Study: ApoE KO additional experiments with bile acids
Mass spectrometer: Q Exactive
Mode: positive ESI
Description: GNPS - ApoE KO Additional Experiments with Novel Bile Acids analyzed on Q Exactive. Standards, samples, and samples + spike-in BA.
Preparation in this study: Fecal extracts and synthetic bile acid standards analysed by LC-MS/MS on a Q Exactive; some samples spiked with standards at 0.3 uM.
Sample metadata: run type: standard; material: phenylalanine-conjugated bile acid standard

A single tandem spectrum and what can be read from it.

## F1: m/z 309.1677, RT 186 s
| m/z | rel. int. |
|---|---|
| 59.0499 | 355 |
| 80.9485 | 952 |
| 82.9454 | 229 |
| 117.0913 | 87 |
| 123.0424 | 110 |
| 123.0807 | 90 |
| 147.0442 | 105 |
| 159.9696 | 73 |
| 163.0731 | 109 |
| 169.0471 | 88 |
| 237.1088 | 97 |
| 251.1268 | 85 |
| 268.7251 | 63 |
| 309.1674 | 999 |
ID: Ion formula probably C15H26NaO5+. The call may need more than this one scan.
